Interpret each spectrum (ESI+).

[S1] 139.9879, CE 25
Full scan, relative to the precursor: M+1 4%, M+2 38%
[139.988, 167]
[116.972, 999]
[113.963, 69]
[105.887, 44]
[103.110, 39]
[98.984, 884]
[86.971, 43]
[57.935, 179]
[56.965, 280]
Likely inorganic or metal-containing ion. (p = 0.80). Observed at 13.8 min.

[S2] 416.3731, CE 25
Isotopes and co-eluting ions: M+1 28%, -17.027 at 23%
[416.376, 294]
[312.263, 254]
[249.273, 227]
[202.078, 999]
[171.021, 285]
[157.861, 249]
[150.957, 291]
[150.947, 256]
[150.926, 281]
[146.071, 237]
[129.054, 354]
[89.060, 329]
Best ion formula, uncertain: C24H50NO4+. Some main peaks are unassigned, so the spectrum may be mixed. Observed at 13.8 min.

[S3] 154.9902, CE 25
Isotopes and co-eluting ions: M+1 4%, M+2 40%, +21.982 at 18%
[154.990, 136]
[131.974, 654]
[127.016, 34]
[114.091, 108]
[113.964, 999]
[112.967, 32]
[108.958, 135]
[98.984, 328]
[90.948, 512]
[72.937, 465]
Likely inorganic or metal-containing ion. (p = 0.80). Observed at 14.6 min.

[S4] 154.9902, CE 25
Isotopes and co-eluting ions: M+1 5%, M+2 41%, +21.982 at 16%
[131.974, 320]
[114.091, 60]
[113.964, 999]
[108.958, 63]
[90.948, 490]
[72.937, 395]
Likely inorganic or metal-containing ion. (p = 0.80). Observed at 14.1 min.

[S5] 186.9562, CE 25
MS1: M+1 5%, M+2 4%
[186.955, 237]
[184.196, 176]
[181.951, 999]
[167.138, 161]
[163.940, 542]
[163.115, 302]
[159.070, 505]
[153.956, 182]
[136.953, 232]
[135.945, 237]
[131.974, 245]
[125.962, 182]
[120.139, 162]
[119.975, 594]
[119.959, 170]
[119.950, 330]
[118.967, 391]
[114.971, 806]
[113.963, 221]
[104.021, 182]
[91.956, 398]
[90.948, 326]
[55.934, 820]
Likely inorganic or metal-containing ion. (p = 0.80). Observed at 14.7 min.

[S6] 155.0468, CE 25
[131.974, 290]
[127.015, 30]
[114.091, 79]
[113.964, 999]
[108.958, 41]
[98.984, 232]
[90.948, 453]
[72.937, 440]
Best ion formula, uncertain: C4H12O4P+. Possibly formed in the source. Some main peaks are unassigned, so the spectrum may be mixed. The spectrum may be mixed. Observed at 14.6 min.

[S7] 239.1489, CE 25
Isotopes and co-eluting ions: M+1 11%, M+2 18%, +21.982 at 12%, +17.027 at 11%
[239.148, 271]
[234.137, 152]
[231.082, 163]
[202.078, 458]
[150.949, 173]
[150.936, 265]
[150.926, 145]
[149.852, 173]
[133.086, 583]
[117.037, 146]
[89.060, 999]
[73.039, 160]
Tentatively pentaethylene glycol, OCCOCCOCCOCCOCCO (C10H22O6, [M+H]+). Observed at 14.1 min.

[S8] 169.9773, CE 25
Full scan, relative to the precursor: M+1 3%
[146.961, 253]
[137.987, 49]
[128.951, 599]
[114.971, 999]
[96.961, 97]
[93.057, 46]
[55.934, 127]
Likely inorganic or metal-containing ion. (p = 0.80). Observed at 14.7 min.

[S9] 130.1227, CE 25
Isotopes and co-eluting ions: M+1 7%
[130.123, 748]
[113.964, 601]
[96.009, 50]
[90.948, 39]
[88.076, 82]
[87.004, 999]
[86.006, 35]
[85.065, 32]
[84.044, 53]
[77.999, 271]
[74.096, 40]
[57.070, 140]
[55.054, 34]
Composition C7H16NO+; not identified further. A better scan would help confirm this. Some main peaks are unassigned, so the spectrum may be mixed. Observed at 14.0 min.

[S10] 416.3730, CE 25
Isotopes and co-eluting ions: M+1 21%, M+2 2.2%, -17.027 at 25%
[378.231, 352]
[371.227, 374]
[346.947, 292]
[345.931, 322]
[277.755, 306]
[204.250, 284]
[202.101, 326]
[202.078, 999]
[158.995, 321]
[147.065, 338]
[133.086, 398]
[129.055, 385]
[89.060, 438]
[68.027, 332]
Best ion formula, uncertain: C24H50NO4+. Observed at 15.1 min.

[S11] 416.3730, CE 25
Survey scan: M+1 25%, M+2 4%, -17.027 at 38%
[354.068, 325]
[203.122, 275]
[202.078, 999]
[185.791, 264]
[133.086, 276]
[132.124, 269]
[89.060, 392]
Best ion formula, uncertain: C24H50NO4+. Observed at 14.7 min.

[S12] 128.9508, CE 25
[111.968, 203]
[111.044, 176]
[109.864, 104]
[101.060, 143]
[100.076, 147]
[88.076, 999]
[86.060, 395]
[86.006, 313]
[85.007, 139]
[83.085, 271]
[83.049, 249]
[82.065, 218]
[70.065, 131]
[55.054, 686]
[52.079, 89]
No annotation. The spectrum may be mixed. Observed at 13.8 min.

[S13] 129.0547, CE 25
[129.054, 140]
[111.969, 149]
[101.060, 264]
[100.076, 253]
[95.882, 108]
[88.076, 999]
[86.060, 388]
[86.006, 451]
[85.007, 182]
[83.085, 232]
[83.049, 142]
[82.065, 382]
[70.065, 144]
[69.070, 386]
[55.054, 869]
Neutral losses: C2H2O3 to 55.054. Fragments with one fitting formula: 101.060 C5H9O2+, 83.049 C5H7O+, 69.070 C5H9+, 55.054 C4H7+. The spectrum may be mixed. Observed at 14.4 min.

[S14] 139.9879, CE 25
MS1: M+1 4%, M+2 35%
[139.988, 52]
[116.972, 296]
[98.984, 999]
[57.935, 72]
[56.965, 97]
Likely inorganic or metal-containing ion. (p = 0.80). Observed at 14.6 min.

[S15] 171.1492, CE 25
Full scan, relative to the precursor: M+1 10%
[171.149, 999] [precursor]
[148.977, 232]
[148.019, 92]
[146.961, 70]
[137.987, 24]
[130.966, 52]
[130.123, 36] [C7H16NO+ (C2H3N lost)]
[130.086, 17]
[130.050, 17]
[130.008, 41]
[128.951, 76]
[125.977, 13]
[125.961, 41]
[125.903, 14]
[120.024, 54]
[114.972, 179]
[113.964, 18]
[107.950, 38]
[107.085, 14]
[97.008, 125]
[89.071, 439] [C3H9N2O+ (C6H10 lost)]
[84.044, 17]
[83.086, 129] [C6H11+ (C3H8N2O lost)]
[72.045, 417] [C3H6NO+ (C6H13N lost)]
[55.934, 31]
[55.054, 93] [C4H7+ (C5H12N2O lost)]
Likely formula C9H18N2O ([M+H]+, ion C9H19N2O+). A better scan would help confirm this. (p = 0.74). Observed at 14.8 min.

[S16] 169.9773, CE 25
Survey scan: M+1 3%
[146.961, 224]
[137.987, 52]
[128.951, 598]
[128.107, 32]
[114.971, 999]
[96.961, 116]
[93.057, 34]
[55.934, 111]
Likely inorganic or metal-containing ion. (p = 0.80). Observed at 14.0 min.

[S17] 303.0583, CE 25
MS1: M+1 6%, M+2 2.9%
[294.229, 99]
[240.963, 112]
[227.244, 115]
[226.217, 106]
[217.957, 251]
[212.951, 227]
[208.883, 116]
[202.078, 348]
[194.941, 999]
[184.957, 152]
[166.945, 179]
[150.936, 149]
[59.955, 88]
Likely inorganic or metal-containing ion. (p = 0.80). Observed at 14.7 min.

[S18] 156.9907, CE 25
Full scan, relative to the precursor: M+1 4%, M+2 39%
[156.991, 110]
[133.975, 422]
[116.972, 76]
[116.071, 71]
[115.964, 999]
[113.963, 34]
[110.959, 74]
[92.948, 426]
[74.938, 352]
Likely inorganic or metal-containing ion. (p = 0.80). Observed at 14.8 min.

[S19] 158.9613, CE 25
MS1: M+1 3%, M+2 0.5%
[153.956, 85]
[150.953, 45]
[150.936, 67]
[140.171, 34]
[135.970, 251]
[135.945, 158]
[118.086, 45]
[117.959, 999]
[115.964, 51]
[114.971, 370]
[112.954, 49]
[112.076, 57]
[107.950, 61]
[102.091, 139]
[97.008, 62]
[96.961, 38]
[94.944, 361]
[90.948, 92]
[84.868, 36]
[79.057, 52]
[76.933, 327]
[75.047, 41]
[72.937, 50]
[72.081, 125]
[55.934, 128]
Likely inorganic or metal-containing ion. (p = 0.80). Observed at 14.4 min.

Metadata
Organism: Homo sapiens
MS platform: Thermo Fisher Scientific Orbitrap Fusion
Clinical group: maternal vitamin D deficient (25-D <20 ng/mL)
Material: breast milk
Extract: methanol
Sample: chromatography: Reversed phase; Phenomenex Luna C18 (100 mm x 1 mm, 3-micron, 100 angstrom Pore); sample source: Maternal Breast Milk MS Ionization; vitamin d status: Low
Study: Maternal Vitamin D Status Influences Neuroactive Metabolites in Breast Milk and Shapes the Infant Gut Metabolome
